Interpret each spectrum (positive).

{"Id": 1, "ParentMz": 208.0605, "data": [[55.055,2],[56.966,2],[57.035,2],[69.035,2],[73.066,4],[79.022,8],[86.061,1],[86.097,2],[107.050,11,"C7H7O+ loss of C3H3NO3"],[117.055,2],[119.053,5],[120.081,4],[124.113,2],[125.072,1],[137.036,2],[138.055,2],[153.139,18],[162.055,100,"C9H8NO2+ loss of CH2O2"],[163.059,11],[166.087,1],[173.081,1],[181.099,2],[181.134,15],[182.045,1],[186.928,2],[190.050,8,"C10H8NO3+ loss of H2O"],[203.023,2],[208.060,5,"precursor"]]}
Ion formula probably C10H10NO4+. The call may need more than this one scan. (p = 0.76). Retention time: 154 s.
Ranked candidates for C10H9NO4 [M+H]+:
O=C1NC(C(=O)O)Cc2ccc(O)cc21 0.09
JS-1, O=C(O)C1Cc2cc(O)c(O)cc2C=N1 0.03
something else 0.88

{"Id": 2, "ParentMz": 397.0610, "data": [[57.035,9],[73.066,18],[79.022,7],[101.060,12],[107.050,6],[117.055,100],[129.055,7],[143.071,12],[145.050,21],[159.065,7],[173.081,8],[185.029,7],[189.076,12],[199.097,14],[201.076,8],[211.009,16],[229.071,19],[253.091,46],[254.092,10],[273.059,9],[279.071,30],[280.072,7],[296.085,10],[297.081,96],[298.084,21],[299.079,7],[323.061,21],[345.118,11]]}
Mass differences fit C2H2O3 to 323.061. Small ions: 117.055 C5H9O3+, 101.060 C5H9O2+, 73.066 C4H9O+, 57.035 C3H5O+. No formula scored well. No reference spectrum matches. Retention time: 155 s.

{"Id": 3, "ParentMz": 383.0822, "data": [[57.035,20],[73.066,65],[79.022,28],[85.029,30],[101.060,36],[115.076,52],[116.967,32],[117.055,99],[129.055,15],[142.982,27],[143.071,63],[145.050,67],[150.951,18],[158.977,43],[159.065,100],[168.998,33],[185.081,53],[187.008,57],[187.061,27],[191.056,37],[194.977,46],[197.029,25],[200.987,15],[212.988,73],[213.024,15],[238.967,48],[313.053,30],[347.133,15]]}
Formula candidates: C13H19O13+ 0.73. The first would be C13H18O13 as [M+H]+. Under C13H19O13+: fragment formulas: 238.967 C5H3O11+, 213.024 C5H9O9+, 212.988 C4H5O10+, 200.987 C3H5O10+, 197.029 C5H9O8+, 194.977 C4H3O9+, 191.056 C7H11O6+, 187.061 C8H11O5+, 187.008 C3H7O9+, 185.081 C9H13O4+, 168.998 C3H5O8+, 159.065 C7H11O4+, 158.977 CH3O9+, 145.050 C6H9O4+, 142.982 CH3O8+, 129.055 C6H9O3+, 117.055 C5H9O3+, 115.076 C6H11O2+, 101.060 C5H9O2+, 85.029 C4H5O2+, 73.066 C4H9O+, 57.035 C3H5O+. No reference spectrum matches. Retention time: 163 s.

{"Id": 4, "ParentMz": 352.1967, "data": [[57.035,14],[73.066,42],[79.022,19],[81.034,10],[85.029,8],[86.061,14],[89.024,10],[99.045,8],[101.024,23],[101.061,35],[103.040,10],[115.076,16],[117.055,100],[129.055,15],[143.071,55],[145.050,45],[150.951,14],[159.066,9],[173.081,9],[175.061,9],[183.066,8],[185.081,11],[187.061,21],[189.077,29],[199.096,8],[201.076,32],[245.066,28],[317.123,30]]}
Small ions: 117.055 C5H9O3+, 103.040 C4H7O3+, 101.061 C5H9O2+, 101.024 C4H5O3+, 89.024 C3H5O3+, 86.061 C4H8NO+, 85.029 C4H5O2+, 81.034 C5H5O+, 73.066 C4H9O+, 57.035 C3H5O+. No formula scored well. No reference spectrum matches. Retention time: 159 s.

{"Id": 5, "ParentMz": 308.1707, "data": [[57.035,9,"C3H5O+"],[73.066,31,"C4H9O+"],[85.029,7,"C4H5O2+"],[101.024,8,"C4H5O3+"],[101.060,15,"C5H9O2+"],[103.040,10,"C4H7O3+"],[111.045,8,"C6H7O2+ loss of C7H19NO5"],[115.039,4,"C5H7O3+ loss of C8H19NO4"],[115.076,4,"C6H11O2+ loss of C7H15NO5"],[117.055,100,"C5H9O3+ loss of C8H17NO4"],[118.059,6],[129.055,44,"C6H9O3+ loss of C7H17NO4"],[143.071,15],[145.050,25,"C6H9O4+ loss of C7H17NO3"],[146.027,23],[149.060,7,"C9H9O2+ loss of C4H17NO5"],[150.952,5],[155.070,8,"C8H11O3+ loss of C5H15NO4"],[159.065,5,"C7H11O4+ loss of C6H15NO3"],[171.066,7],[183.066,9],[201.076,10],[201.112,5,"C10H17O4+ loss of C3H9NO3"],[237.024,4],[247.009,13],[273.098,7],[273.134,9,"C13H21O6+ loss of H2O + NH3"],[275.113,6]]}
Ion C13H26NO7+, likely [M+NH4]+ of C13H22O7; structure open. (p = 0.76). Retention time: 162 s.

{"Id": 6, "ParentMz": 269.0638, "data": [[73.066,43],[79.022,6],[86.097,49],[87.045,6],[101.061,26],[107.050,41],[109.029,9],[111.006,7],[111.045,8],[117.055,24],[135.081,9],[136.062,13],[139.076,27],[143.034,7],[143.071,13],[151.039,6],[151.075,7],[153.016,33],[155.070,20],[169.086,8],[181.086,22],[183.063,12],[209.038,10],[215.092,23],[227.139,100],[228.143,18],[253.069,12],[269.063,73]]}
Mass differences fit C3H2O3 to 183.063. Small ions: 117.055 C5H9O3+, 101.061 C5H9O2+, 87.045 C4H7O2+, 73.066 C4H9O+. No formula scored well. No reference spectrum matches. Retention time: 163 s.

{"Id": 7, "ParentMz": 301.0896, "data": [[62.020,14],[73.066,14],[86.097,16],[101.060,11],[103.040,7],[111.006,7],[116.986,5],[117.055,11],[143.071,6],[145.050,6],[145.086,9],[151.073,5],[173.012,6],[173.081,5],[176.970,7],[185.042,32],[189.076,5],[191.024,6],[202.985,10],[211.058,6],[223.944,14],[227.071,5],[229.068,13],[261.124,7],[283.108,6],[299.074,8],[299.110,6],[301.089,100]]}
Small ions: 117.055 C5H9O3+, 103.040 C4H7O3+, 101.060 C5H9O2+, 86.097 C5H12N+, 73.066 C4H9O+. No formula scored well. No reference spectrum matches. Retention time: 155 s.

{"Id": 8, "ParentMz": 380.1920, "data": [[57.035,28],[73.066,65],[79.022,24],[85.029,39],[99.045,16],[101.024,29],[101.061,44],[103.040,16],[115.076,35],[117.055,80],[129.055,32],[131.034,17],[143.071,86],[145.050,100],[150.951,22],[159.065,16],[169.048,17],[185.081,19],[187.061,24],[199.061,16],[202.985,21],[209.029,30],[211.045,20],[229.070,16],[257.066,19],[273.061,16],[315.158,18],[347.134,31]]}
Small ions: 117.055 C5H9O3+, 103.040 C4H7O3+, 101.061 C5H9O2+, 101.024 C4H5O3+, 99.045 C5H7O2+, 85.029 C4H5O2+, 73.066 C4H9O+, 57.035 C3H5O+. No formula scored well. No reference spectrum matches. Retention time: 162 s.

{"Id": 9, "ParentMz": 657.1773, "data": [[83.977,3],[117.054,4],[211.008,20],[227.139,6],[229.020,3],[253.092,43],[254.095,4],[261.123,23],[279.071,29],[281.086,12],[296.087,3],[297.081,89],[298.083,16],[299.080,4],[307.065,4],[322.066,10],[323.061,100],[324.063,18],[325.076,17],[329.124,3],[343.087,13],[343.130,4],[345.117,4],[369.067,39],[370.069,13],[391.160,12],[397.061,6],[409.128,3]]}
Formula candidates: C27H33N2O17+ 0.08. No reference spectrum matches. Retention time: 158 s.

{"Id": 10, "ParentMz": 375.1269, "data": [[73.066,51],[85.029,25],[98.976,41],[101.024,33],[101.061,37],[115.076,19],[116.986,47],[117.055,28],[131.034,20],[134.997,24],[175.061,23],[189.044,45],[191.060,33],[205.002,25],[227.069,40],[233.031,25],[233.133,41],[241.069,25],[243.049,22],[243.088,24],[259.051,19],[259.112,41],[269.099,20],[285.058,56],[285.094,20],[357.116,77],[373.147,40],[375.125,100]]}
Mass differences fit H2O to 357.116. Small ions: 117.055 C5H9O3+, 101.061 C5H9O2+, 101.024 C4H5O3+, 85.029 C4H5O2+, 73.066 C4H9O+. No formula scored well. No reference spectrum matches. Retention time: 159 s.

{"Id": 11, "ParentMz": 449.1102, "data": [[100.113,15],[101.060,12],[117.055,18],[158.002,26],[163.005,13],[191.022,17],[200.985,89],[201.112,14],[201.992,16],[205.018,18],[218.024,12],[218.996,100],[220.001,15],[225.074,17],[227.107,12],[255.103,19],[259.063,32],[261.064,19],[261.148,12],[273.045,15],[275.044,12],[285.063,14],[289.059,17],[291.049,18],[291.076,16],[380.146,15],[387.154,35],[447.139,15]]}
Small ions: 117.055 C5H9O3+, 100.113 C6H14N+. No formula scored well. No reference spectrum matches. Retention time: 157 s.

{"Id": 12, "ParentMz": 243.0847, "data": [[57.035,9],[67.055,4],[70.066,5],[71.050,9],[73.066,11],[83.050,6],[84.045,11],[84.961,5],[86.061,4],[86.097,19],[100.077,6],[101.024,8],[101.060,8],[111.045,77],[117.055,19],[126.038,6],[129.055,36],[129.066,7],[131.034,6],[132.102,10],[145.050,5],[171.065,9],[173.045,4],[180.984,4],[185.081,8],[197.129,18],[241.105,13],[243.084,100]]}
Small ions: 117.055 C5H9O3+, 101.060 C5H9O2+, 101.024 C4H5O3+, 100.077 C5H10NO+, 84.045 C4H6NO+, 83.050 C5H7O+, 73.066 C4H9O+, 71.050 C4H7O+, 70.066 C4H8N+, 67.055 C5H7+, 57.035 C3H5O+. No formula scored well. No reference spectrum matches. Retention time: 164 s.

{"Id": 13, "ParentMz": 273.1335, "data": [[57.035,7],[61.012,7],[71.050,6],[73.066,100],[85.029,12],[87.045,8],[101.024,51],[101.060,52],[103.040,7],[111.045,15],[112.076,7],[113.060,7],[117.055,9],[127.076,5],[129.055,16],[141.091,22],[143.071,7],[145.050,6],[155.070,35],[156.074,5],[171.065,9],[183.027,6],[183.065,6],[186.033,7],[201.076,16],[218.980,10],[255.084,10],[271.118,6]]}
Mass differences fit C5H8O4 to 141.091. Formula candidates: C13H21O6+ 0.80. The first would be C13H20O6 as [M+H]+. Under C13H21O6+: main product ions: 201.076 C9H13O5+, 183.065 C9H11O4+, 171.065 C8H11O4+, 155.070 C8H11O3+, 145.050 C6H9O4+, 141.091 C8H13O2+, 129.055 C6H9O3+, 127.076 C7H11O2+, 117.055 C5H9O3+, 113.060 C6H9O2+, 111.045 C6H7O2+, 103.040 C4H7O3+, 101.060 C5H9O2+, 101.024 C4H5O3+, 87.045 C4H7O2+, 85.029 C4H5O2+, 73.066 C4H9O+, 71.050 C4H7O+, 57.035 C3H5O+. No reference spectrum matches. Retention time: 165 s.

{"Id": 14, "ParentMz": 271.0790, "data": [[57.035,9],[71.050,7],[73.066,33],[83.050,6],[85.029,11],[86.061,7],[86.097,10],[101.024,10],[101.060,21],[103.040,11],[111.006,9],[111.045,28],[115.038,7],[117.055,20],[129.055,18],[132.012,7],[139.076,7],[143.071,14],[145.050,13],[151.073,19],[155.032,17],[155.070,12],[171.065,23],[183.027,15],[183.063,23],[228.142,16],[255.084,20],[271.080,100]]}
Small ions: 117.055 C5H9O3+, 103.040 C4H7O3+, 101.060 C5H9O2+, 101.024 C4H5O3+, 85.029 C4H5O2+, 83.050 C5H7O+, 73.066 C4H9O+, 71.050 C4H7O+, 57.035 C3H5O+. No formula scored well. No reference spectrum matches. Retention time: 153 s.

{"Id": 15, "ParentMz": 365.1210, "data": [[57.035,14,"C3H5O+"],[73.066,43,"C4H9O+"],[79.022,25],[85.029,13,"C4H5O2+"],[99.045,16,"C5H7O2+"],[101.060,27,"C5H9O2+"],[114.056,14],[115.037,21,"C3H8NaO3+"],[115.076,20,"C6H11O2+"],[117.055,72,"C5H9O3+"],[129.055,19,"C6H9O3+"],[143.071,23],[145.050,21,"C6H9O4+"],[150.951,37],[161.012,19],[169.050,24,"C8H9O4+ loss of C8H13NaO4"],[173.048,14],[173.082,16,"C8H13O4+ loss of C8H9NaO4"],[175.061,33,"C7H11O5+ loss of C9H11NaO3"],[185.082,15,"C9H13O4+ loss of C7H9NaO4"],[190.054,25],[191.060,28],[191.085,66,"C15H11+ loss of CH11NaO8"],[201.076,15,"C9H13O5+ loss of C7H9NaO3"],[220.061,16],[293.063,22,"C12H14NaO7+ loss of C4H8O"],[303.138,29],[365.121,100,"precursor"]]}
Ion formula probably C16H22NaO8+. (p = 0.72). Retention time: 160 s.

{"Id": 16, "ParentMz": 310.1497, "data": [[73.066,37,"C4H9O+"],[89.024,8,"C3H5O3+"],[101.060,16,"C5H9O2+"],[103.040,9,"C4H7O3+"],[111.045,7,"C6H7O2+ loss of C6H17NO6"],[117.055,22,"C5H9O3+ loss of C7H15NO5"],[129.055,36,"C6H9O3+ loss of C6H15NO5"],[134.957,7],[141.091,9,"C8H13O2+ loss of C4H11NO6"],[143.071,100],[145.050,20,"C6H9O4+ loss of C6H15NO4"],[150.951,14],[155.070,30,"C8H11O3+ loss of C4H13NO5"],[175.061,9,"C7H11O5+ loss of C5H13NO3"],[183.066,34,"C9H11O4+ loss of C3H13NO4"],[185.081,8,"C9H13O4+ loss of C3H11NO4"],[189.076,16,"C8H13O5+ loss of C4H11NO3"],[192.962,7],[201.076,8,"C9H13O5+ loss of C3H11NO3"],[201.112,13,"C10H17O4+ loss of C2H7NO4"],[215.055,8,"C9H11O6+ loss of C3H13NO2"],[224.089,9],[237.024,13],[247.009,35],[257.102,10,"C12H17O6+ loss of 2 H2O + NH3"],[259.082,14],[265.020,8],[275.113,13,"C12H19O7+ loss of H2O + NH3"]]}
Ion C12H24NO8+, likely [M+NH4]+ of C12H20O8; structure open. (p = 0.82). Retention time: 158 s.

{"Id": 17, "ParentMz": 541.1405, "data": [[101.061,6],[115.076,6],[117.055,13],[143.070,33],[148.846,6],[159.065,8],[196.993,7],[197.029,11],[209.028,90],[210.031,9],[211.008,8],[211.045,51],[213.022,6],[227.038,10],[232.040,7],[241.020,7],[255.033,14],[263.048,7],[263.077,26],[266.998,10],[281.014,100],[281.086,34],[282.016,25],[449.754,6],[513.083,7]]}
Small ions: 117.055 C5H9O3+, 101.061 C5H9O2+. Formula candidates: C17H31N2NaO14P+ 0.10. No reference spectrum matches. Retention time: 162 s.

{"Id": 18, "ParentMz": 361.1114, "data": [[57.035,30,"C3H5O+"],[71.050,13,"C4H7O+"],[73.066,49,"C4H9O+"],[85.029,17,"C4H5O2+"],[99.045,20,"C5H7O2+"],[100.113,13],[101.024,19,"C4H5O3+"],[101.061,26,"C5H9O2+"],[107.050,15,"C7H7O+"],[115.076,13,"C6H11O2+"],[117.055,100,"C5H9O3+"],[119.053,24],[143.071,21],[145.050,36,"C6H9O4+"],[158.977,13,"CH3O9+"],[181.048,52,"C7H10NaO4+ loss of C6H12O6"],[185.043,15,"C6H10NaO5+ loss of C7H12O5"],[189.076,15,"C8H13O5+ loss of C5H9NaO5"],[199.059,16,"C7H12NaO5+ loss of C6H10O5"],[211.028,19],[225.074,25,"C9H14NaO5+ loss of C4H8O5"],[227.053,25,"C8H12NaO6+ loss of C5H10O4"],[243.084,13,"C9H16NaO6+ loss of C4H6O4"],[254.103,21],[297.131,42],[343.099,19,"C13H20NaO9+ loss of H2O"],[359.093,25],[359.132,40]]}
Ion formula probably C13H22NaO10+. This scan alone may not settle the call. (p = 0.77). Retention time: 154 s.

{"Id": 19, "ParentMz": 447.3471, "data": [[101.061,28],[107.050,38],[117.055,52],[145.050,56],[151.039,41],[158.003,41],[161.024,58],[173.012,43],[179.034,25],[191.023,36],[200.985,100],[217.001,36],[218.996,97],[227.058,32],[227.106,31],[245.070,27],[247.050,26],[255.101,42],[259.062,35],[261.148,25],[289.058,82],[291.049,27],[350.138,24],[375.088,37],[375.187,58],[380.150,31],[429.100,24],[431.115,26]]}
Ion formula probably C28H47O4+. Some main peaks are unassigned, so the spectrum may be mixed. Retention time: 154 s.

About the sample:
Species: Fusarium fujikuroi
MS platform: Q Exactive
Study design: Fusarium fujikuroi was grown in high- or low-nitrogen ICI medium, with or without conditioned medium from Ralstonia solanacearum GMI1000 or its ralsolamycin-deficient ΔrmyA mutant. The study asks how the bacterial lipopeptide ralsolamycin changes fungal secondary metabolite production.
Run details: material: culture extract; treatment: conditioned medium of R. solanacearum ΔrmyA mutant (no ralsolamycin); medium: high-nitrogen ICI medium (60 mM NH4NO3)
Project: Fusarium
MassIVE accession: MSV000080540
